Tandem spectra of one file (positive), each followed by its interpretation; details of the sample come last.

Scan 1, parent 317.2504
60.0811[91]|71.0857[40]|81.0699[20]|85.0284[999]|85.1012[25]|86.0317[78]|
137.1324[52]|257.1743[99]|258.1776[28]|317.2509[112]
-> Best ion formula, uncertain: C17H34NO4+. What was isolated is the M+1 isotope of that ion. RT 4.4 min.

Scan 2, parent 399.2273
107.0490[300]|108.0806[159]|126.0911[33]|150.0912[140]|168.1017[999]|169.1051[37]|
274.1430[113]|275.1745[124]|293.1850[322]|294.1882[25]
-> C23H31N2O4+; most likely C23H30N2O4 as [M+H]+. No structure assigned. RT 4.3 min.
Peak assignments: 107.0490 = C7H7O+; 108.0806 = C7H10N+; 150.0912 = C9H12NO+; 168.1017 = C9H14NO2+; 274.1430 = C16H20NO3+; 275.1745 = C16H23N2O2+; 293.1850 = C16H25N2O3+

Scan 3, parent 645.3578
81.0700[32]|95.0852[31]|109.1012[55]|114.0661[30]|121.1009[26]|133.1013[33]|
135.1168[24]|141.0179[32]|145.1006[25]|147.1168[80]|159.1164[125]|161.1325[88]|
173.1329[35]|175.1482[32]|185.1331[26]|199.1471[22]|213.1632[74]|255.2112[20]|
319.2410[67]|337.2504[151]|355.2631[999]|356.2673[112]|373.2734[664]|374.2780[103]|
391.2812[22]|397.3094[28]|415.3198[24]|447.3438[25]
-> Low-mass fragments fit 161.1325 C12H17+, 159.1164 C12H15+, 147.1168 C11H15+, 109.1012 C8H13+. No confident formula. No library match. RT 4.4 min.

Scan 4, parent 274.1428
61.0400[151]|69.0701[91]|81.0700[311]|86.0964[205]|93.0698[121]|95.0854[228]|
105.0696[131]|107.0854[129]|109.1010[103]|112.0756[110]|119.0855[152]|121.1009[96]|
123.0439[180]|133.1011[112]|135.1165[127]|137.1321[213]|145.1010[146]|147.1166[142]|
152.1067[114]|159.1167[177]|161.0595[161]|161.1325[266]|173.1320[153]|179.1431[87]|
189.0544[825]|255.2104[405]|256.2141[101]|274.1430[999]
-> Tentatively O=C(C=CC=Cc1ccc(O)c(O)c1)N1CCCCC1 or a related isomer (C16H19NO3, [M+H]+). RT 4.3 min.
Chance of each structure for C16H19NO3 [M+H]+: O=C(C=CC=Cc1ccc(O)c(O)c1)N1CCCCC1, p=0.41; other, p=0.59
Peak assignments: 69.0701 = C5H9+; 81.0700 = C6H9+; 86.0964 = C5H12N+; 93.0698 = C7H9+; 95.0854 = C7H11+; 105.0696 = C8H9+; 107.0854 = C8H11+; 109.1010 = C8H13+; 112.0756 = C6H10NO+; 119.0855 = C9H11+; 121.1009 = C9H13+; 123.0439 = C7H7O2+; 133.1011 = C10H13+; 135.1165 = C10H15+; 137.1321 = C10H17+; 145.1010 = C11H13+; 147.1166 = C11H15+; 152.1067 = C9H14NO+; 159.1167 = C12H15+; 161.0595 = C10H9O2+; 161.1325 = C12H17+; 173.1320 = C13H17+; 189.0544 = C11H9O3+; 274.1430 = C16H20NO3+ (precursor)

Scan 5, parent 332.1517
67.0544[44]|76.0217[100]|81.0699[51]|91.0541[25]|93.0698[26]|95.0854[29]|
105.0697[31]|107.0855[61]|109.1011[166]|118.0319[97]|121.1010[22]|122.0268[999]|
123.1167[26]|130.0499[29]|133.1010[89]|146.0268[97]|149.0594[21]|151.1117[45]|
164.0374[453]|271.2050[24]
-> C15H26NO5S+; most likely C15H25NO5S as [M+H]+. No structure assigned. RT 4.3 min.
Peak assignments: 67.0544 = C5H7+; 76.0217 = C2H6NS+; 81.0699 = C6H9+; 107.0855 = C8H11+; 109.1011 = C8H13+; 118.0319 = C4H8NOS+; 122.0268 = C3H8NO2S+; 133.1010 = C10H13+; 146.0268 = C5H8NO2S+; 151.1117 = C10H15O+; 164.0374 = C5H10NO3S+

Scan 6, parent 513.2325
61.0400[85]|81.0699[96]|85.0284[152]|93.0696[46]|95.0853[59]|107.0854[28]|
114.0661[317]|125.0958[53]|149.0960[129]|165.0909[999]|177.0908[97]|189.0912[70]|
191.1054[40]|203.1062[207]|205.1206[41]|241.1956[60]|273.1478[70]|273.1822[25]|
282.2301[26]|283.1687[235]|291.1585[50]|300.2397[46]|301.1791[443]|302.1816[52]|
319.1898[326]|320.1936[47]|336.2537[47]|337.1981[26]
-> C25H37O11+; most likely C25H36O11 as [M+H]+. No structure assigned. RT 4.3 min.
Peak assignments: 81.0699 = C6H9+; 85.0284 = C4H5O2+; 93.0696 = C7H9+; 95.0853 = C7H11+; 125.0958 = C8H13O+; 149.0960 = C10H13O+; 165.0909 = C10H13O2+; 177.0908 = C11H13O2+; 189.0912 = C12H13O2+; 203.1062 = C13H15O2+; 241.1956 = C18H25+; 273.1478 = C17H21O3+; 283.1687 = C19H23O2+; 291.1585 = C17H23O4+; 301.1791 = C19H25O3+; 319.1898 = C19H27O4+

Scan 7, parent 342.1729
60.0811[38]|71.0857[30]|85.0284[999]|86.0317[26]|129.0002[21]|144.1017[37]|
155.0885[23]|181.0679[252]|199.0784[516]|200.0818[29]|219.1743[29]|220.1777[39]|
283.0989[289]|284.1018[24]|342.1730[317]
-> Mass differences fit C3H9N to 283.0989. Candidate ion formulas, none certain: C17H28NO4S+ (83% of fragment height). The first would be C17H27NO4S as [M+H]+. Assuming C17H28NO4S+: assigned ions: 283.0989 C14H19O4S+, 199.0784 C10H15O2S+, 181.0679 C10H13OS+, 85.0284 C4H5O2+. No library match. RT 4.3 min.

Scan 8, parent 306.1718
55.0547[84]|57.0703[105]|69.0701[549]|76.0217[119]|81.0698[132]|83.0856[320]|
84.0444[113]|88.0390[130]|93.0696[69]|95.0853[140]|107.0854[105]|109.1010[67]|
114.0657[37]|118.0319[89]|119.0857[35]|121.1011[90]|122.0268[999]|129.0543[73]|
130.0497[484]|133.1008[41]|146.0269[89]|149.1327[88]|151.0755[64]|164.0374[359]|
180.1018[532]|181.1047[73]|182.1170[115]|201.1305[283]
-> Candidate ion formulas, none certain: C14H28NO4S+ (92% of fragment height). The first would be C14H27NO4S as [M+H]+. Assuming C14H28NO4S+: peaks explained: 201.1305 C11H21OS+, 182.1170 C10H16NO2+, 164.0374 C5H10NO3S+, 151.0755 C9H11O2+, 149.1327 C11H17+, 146.0269 C5H8NO2S+, 133.1008 C10H13+, 130.0497 C5H8NO3+, 129.0543 C6H9O3+, 122.0268 C3H8NO2S+, 121.1011 C9H13+, 118.0319 C4H8NOS+, 109.1010 C8H13+, 107.0854 C8H11+, 95.0853 C7H11+, 93.0696 C7H9+, 88.0390 C3H6NO2+, 84.0444 C4H6NO+, 83.0856 C6H11+, 81.0698 C6H9+, 76.0217 C2H6NS+, 69.0701 C5H9+, 57.0703 C4H9+, 55.0547 C4H7+. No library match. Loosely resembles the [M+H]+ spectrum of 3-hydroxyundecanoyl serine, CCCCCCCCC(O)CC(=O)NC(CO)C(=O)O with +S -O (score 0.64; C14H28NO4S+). RT 4.3 min.

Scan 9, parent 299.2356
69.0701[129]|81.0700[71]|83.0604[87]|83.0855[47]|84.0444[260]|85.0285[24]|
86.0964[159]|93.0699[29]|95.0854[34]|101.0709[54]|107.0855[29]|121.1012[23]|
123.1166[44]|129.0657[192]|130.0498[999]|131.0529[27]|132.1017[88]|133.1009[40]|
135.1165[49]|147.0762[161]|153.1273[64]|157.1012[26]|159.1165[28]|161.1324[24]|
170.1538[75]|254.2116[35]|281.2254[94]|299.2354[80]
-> Low-mass fragments fit 153.1273 C10H17O+, 86.0964 C5H12N+, 84.0444 C4H6NO+, 83.0604 C4H7N2+, 81.0700 C6H9+, 69.0701 C5H9+. No confident formula. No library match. RT 4.4 min.

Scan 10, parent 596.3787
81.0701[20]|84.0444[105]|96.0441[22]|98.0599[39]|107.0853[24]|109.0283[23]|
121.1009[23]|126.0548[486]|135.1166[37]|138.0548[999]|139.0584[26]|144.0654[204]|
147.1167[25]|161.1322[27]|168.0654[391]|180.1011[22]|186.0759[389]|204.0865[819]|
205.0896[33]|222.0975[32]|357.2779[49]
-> Tentatively CC(=O)NC1C(OC2CC3C4CCC(C(C)CCC(=O)O)C4(C)CCC3C3(C)CCC(O)CC23)OC(CO)C(O)C1O or a related isomer (C32H53NO9, [M+H]+). Likely class: Steroids and steroid derivatives. RT 4.4 min.
Chance of each structure for C32H53NO9 [M+H]+: CC(=O)NC1C(OC2CC3C4CCC(C(C)CCC(=O)O)C4(C)CCC3C3(C)CCC(O)CC23)OC(CO)C(O)C1O, p=0.11; CC(=O)NC1C(OC2CCC3(C)C(C2)CC(O)C2C3CCC3(C)C(C(C)CCC(=O)O)CCC23)OC(CO)C(O)C1O, p=0.08; CC(=O)NC1C(OC2CC3CC(O)CCC3(C)C3CCC4(C)C(C(C)CCC(=O)O)CCC4C23)OC(CO)C(O)C1O, p=0.05; CC(=O)NC1C(OC2CCC3(C)C(CCC4C3CC(O)C3(C)C(C(C)CCC(=O)O)CCC43)C2)OC(CO)C(O)C1O, p=0.05; CC(=O)NC1C(OC2CCC3(C)C(C2)C(O)CC2C4CCC(C(C)CCC(=O)O)C4(C)CCC23)OC(CO)C(O)C1O, p=0.04; other, p=0.67
Peak assignments: 84.0444 = C4H6NO+; 126.0548 = C6H8NO2+; 138.0548 = C7H8NO2+; 144.0654 = C6H10NO3+; 168.0654 = C8H10NO3+; 186.0759 = C8H12NO4+; 204.0865 = C8H14NO5+; 357.2779 = C24H37O2+

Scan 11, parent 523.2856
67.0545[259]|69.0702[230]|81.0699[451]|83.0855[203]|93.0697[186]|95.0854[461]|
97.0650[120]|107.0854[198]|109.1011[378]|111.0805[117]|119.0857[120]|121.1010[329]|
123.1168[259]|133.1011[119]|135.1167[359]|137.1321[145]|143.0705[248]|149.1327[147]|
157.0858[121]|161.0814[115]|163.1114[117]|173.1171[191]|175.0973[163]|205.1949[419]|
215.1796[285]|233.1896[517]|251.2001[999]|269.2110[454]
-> C23H43N2O11+; most likely C23H39NO11 as [M+NH4]+. No structure assigned. RT 4.4 min.
Peak assignments: 67.0545 = C5H7+; 69.0702 = C5H9+; 81.0699 = C6H9+; 83.0855 = C6H11+; 93.0697 = C7H9+; 95.0854 = C7H11+; 97.0650 = C6H9O+; 107.0854 = C8H11+; 109.1011 = C8H13+; 111.0805 = C7H11O+; 119.0857 = C9H11+; 121.1010 = C9H13+; 123.1168 = C9H15+; 133.1011 = C10H13+; 135.1167 = C10H15+; 137.1321 = C10H17+; 143.0705 = C7H11O3+; 149.1327 = C11H17+; 157.0858 = C8H13O3+; 161.0814 = C7H13O4+; 163.1114 = C11H15O+; 173.1171 = C9H17O3+; 175.0973 = C8H15O4+; 205.1949 = C15H25+; 215.1796 = C16H23+; 233.1896 = C16H25O+; 251.2001 = C16H27O2+; 269.2110 = C16H29O3+

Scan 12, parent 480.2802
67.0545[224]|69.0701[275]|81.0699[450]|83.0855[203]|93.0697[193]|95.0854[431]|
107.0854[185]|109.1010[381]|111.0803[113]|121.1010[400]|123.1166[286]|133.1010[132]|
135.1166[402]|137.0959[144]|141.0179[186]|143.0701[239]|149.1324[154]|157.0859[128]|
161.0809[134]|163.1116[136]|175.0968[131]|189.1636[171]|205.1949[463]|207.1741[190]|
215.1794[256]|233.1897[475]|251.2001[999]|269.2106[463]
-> C22H42NO10+; most likely C22H38O10 as [M+NH4]+. No structure assigned. RT 4.4 min.
Peak assignments: 67.0545 = C5H7+; 69.0701 = C5H9+; 81.0699 = C6H9+; 83.0855 = C6H11+; 93.0697 = C7H9+; 95.0854 = C7H11+; 107.0854 = C8H11+; 109.1010 = C8H13+; 111.0803 = C7H11O+; 121.1010 = C9H13+; 123.1166 = C9H15+; 133.1010 = C10H13+; 135.1166 = C10H15+; 137.0959 = C9H13O+; 141.0179 = C6H5O4+; 143.0701 = C7H11O3+; 149.1324 = C11H17+; 157.0859 = C8H13O3+; 161.0809 = C7H13O4+; 163.1116 = C11H15O+; 175.0968 = C8H15O4+; 189.1636 = C14H21+; 205.1949 = C15H25+; 207.1741 = C14H23O+; 215.1794 = C16H23+; 233.1897 = C16H25O+; 251.2001 = C16H27O2+; 269.2106 = C16H29O3+

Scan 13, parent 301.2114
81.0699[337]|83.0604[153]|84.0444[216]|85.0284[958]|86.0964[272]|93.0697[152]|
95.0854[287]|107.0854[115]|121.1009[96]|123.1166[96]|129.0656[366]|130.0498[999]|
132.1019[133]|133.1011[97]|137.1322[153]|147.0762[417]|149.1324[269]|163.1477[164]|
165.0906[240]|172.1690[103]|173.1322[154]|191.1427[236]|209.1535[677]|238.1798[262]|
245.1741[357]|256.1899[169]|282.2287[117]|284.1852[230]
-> [M+H]+ of C15H28N2O4; probably Gln-C10:0, CCCCCCCCCC(=O)NC(CCC(N)=O)C(=O)O or a near isomer. RT 4.3 min.
Chance of each structure for C15H28N2O4 [M+H]+: Gln-C10:0, CCCCCCCCCC(=O)NC(CCC(N)=O)C(=O)O, p=0.09; other, p=0.91
Peak assignments: 81.0699 = C6H9+; 83.0604 = C4H7N2+; 84.0444 = C4H6NO+; 85.0284 = C4H5O2+; 86.0964 = C5H12N+; 93.0697 = C7H9+; 95.0854 = C7H11+; 107.0854 = C8H11+; 121.1009 = C9H13+; 123.1166 = C9H15+; 129.0656 = C5H9N2O2+; 130.0498 = C5H8NO3+; 132.1019 = C6H14NO2+; 133.1011 = C10H13+; 137.1322 = C10H17+; 147.0762 = C5H11N2O3+; 149.1324 = C11H17+; 163.1477 = C12H19+; 165.0906 = C10H13O2+; 172.1690 = C10H22NO+; 173.1322 = C13H17+; 191.1427 = C13H19O+; 209.1535 = C13H21O2+; 238.1798 = C14H24NO2+; 245.1741 = C13H25O4+; 256.1899 = C14H26NO3+; 284.1852 = C15H26NO4+

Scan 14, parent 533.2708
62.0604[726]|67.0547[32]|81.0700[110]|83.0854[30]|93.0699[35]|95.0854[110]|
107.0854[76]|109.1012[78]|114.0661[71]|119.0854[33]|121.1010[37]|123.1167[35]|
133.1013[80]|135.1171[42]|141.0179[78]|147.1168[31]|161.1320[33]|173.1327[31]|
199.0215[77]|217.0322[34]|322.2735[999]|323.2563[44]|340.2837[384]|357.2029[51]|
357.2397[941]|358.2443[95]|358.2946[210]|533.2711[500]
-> C27H42NaO9+; most likely C27H42O9 as [M+Na]+. No structure assigned. RT 4.4 min.

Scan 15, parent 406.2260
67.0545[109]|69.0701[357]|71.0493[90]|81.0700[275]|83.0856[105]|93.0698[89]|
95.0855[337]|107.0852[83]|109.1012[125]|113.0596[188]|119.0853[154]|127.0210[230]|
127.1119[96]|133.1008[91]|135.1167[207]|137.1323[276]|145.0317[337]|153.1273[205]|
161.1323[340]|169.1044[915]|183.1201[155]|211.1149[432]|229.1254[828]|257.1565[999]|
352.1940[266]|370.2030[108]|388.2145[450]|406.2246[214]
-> Mass differences fit 3 H2O to 352.1940. Candidate ion formulas, none certain: C19H36NO6S+ (100% of fragment height). The first would be C19H35NO6S as [M+H]+. Assuming C19H36NO6S+: fragment formulas: 388.2145 C19H34NO5S+, 370.2030 C19H32NO4S+, 352.1940 C19H30NO3S+, 257.1565 C14H25O2S+, 229.1254 C12H21O2S+, 211.1149 C12H19OS+, 183.1201 C11H19S+, 169.1044 C10H17S+, 161.1323 C12H17+, 153.1273 C10H17O+, 145.0317 C6H9O2S+, 137.1323 C10H17+, 135.1167 C10H15+, 133.1008 C10H13+, 127.1119 C8H15O+, 127.0210 C6H7OS+, 119.0853 C9H11+, 113.0596 C6H9O2+, 109.1012 C8H13+, 107.0852 C8H11+, 95.0855 C7H11+, 93.0698 C7H9+, 83.0856 C6H11+, 81.0700 C6H9+, 71.0493 C4H7O+, 69.0701 C5H9+, 67.0545 C5H7+. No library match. RT 4.4 min.

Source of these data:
Sample origin: Homo sapiens
MS platform: Q Exactive
Study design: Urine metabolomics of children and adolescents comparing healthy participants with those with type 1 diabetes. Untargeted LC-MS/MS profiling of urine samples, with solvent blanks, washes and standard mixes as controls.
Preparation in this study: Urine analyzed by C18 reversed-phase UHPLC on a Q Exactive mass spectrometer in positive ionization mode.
Material: urine
Method: C18 RP-UHPLC positive mode, Q Exactive
Clinical group: type 1 diabetes
Title: SEED Grants - - Urine
Tags: GNPS, Urine, SEED Grants, Metabolomics
